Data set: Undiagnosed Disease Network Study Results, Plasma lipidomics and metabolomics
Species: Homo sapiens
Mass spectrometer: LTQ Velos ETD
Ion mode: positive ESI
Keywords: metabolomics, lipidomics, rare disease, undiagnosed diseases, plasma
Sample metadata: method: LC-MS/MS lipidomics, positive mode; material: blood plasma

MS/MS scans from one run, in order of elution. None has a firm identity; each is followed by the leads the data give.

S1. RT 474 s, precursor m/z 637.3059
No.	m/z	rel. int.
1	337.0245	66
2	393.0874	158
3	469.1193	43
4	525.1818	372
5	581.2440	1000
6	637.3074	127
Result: Ion formula probably C33H51O8P2+. This ion alone may not settle the call.
Assigned peaks: 393.0874 C15H23O8P2+; 469.1193 C21H27O8P2+; 525.1818 C25H35O8P2+; 581.2440 C29H43O8P2+ loss of C4H8; 637.3074 C33H51O8P2+ (precursor)

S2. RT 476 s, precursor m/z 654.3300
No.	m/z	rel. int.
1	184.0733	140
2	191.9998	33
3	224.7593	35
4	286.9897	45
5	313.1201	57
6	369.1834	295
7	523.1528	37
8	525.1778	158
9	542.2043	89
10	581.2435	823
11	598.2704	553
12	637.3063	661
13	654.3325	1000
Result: Ion formula probably C33H54NO8P2+. This scan alone may not settle the call.
Assigned peaks: 184.0733 C5H15NO4P+; 313.1201 C15H22O5P+; 369.1834 C19H30O5P+; 525.1778 C25H35O8P2+; 542.2043 C25H38NO8P2+; 581.2435 C29H43O8P2+ loss of C4H11N; 598.2704 C29H46NO8P2+ loss of C4H8; 637.3063 C33H51O8P2+ loss of NH3; 654.3325 C33H54NO8P2+ (precursor)

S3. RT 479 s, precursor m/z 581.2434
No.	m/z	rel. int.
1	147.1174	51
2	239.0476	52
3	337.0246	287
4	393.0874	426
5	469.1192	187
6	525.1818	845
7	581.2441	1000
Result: Neutral losses: C4H8 to 525.1818. Fragments with one fitting formula: 147.1174 C11H15+. No confident formula. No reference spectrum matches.

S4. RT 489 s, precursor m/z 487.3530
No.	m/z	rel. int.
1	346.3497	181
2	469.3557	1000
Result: Ion formula probably C29H47N2O4+. This scan alone may not settle the call. Some main peaks are unassigned, so the spectrum may be mixed.

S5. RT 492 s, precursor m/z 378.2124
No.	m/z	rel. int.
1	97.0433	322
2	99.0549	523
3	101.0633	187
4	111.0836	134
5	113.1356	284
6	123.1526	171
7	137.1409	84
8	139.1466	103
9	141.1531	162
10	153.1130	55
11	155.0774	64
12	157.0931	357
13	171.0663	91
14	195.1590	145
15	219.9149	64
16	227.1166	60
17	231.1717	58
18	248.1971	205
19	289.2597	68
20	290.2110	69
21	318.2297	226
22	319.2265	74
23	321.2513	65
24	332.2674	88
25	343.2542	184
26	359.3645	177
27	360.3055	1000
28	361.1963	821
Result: Ion formula probably C17H32NO8+. This scan alone may not settle the call.

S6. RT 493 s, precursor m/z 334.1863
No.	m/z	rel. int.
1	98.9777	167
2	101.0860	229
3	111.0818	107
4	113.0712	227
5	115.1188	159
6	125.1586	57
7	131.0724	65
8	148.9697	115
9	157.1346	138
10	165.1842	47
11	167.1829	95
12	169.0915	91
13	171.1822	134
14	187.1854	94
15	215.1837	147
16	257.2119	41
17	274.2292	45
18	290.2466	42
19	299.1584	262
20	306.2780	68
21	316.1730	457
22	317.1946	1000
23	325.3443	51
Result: Fragments with one fitting formula: 157.1346 C8H17N2O+, 113.0712 C5H9N2O+. No confident formula. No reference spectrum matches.

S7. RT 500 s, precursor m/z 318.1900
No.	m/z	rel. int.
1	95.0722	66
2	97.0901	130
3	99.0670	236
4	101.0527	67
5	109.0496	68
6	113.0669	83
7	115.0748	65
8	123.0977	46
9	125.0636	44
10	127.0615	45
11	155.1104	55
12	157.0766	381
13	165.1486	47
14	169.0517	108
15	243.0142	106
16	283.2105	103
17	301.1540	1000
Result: Ion formula C15H28NO6+; adduct and structure open. This scan alone may not settle the call.

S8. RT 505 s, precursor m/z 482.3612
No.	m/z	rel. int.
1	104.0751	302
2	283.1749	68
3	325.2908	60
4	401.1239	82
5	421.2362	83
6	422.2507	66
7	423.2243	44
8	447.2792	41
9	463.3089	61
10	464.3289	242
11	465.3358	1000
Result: Ion formula probably C24H53NO6P+. This scan alone may not settle the call.
Assigned peaks: 465.3358 C24H50O6P+ loss of NH3

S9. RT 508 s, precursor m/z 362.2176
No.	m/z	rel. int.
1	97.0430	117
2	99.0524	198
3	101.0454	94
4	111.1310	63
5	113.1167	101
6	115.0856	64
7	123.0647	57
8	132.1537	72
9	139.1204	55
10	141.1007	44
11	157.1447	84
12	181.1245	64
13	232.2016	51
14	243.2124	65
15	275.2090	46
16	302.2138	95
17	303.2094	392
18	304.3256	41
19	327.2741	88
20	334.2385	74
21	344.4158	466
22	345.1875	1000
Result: Ion formula C17H32NO7+; adduct and structure open. This scan alone may not settle the call.

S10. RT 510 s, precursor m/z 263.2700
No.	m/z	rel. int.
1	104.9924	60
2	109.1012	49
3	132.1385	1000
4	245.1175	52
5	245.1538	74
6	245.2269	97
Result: Ion formula probably C14H35N2O2+.
Assigned peaks: 109.1012 C8H13+; 132.1385 C7H18NO+

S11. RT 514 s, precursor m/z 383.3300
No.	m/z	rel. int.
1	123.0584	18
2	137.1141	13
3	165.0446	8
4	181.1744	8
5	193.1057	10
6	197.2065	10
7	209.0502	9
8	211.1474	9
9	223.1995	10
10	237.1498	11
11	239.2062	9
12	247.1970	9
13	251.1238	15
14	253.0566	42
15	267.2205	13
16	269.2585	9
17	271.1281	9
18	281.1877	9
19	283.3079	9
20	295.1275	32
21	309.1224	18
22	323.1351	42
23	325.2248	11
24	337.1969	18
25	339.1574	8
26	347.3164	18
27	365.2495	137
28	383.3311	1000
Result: Ion formula probably C27H43O+. This scan alone may not settle the call.

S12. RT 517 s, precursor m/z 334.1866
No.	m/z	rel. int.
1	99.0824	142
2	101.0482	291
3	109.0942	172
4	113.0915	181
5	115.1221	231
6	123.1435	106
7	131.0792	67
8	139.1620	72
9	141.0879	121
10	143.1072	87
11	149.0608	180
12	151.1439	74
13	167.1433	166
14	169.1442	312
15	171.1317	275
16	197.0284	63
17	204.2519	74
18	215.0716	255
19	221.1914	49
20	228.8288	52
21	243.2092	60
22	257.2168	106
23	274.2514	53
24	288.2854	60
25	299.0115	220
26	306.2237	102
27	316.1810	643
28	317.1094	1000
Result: Ion formula probably C15H28NO7+. This scan alone may not settle the call.

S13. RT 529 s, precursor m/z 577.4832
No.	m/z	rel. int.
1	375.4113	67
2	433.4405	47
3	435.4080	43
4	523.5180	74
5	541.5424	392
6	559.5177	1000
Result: Ion formula C36H65O5+; adduct and structure open. This scan alone may not settle the call. Some main peaks are unassigned, so the spectrum may be mixed.

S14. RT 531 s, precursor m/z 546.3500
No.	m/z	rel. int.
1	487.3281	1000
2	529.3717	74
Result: Ion formula C26H54NNaO7P+; adduct and structure open. This scan alone may not settle the call. Some main peaks are unassigned, so the spectrum may be mixed.

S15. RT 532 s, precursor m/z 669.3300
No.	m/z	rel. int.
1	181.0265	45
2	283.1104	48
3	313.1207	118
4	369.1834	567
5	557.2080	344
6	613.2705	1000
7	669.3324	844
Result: Neutral losses: C4H8 to 613.2705. Ranked ion formulas (unconfirmed): C41H46N2NaO5+, score 0.36. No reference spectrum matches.

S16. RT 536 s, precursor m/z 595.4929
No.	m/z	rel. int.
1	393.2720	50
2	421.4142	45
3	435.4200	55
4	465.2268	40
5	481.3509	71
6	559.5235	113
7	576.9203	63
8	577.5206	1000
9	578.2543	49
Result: Ion formula probably C36H67O6+. This ion alone may not settle the call. Some main peaks are unassigned, so the spectrum may be mixed.

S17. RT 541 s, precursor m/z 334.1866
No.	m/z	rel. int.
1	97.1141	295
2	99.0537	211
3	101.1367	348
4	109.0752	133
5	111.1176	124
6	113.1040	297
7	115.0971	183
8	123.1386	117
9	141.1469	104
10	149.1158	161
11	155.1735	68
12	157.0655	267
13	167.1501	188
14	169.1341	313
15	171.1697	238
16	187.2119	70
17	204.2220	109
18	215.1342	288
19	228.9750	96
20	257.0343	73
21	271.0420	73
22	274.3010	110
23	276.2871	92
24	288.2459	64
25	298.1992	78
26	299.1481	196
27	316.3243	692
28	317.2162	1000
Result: Fragments with one fitting formula: 169.1341 C9H17N2O+, 115.0971 C4H11N4+, 111.1176 C8H15+, 109.0752 C6H9N2+. No confident formula. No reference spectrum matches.

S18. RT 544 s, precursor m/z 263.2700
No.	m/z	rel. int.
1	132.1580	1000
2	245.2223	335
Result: Ion formula probably C14H35N2O2+. This scan alone may not settle the call. Some main peaks are unassigned, so the spectrum may be mixed.

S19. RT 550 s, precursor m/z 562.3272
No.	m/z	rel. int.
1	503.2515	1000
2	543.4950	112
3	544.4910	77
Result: Tentatively the lipid LPC 18:0 (C26H54NO7P, [M+K]+). This scan alone may not settle the call.
Assigned peaks: 503.2515 C23H45KO7P+ loss of C3H9N
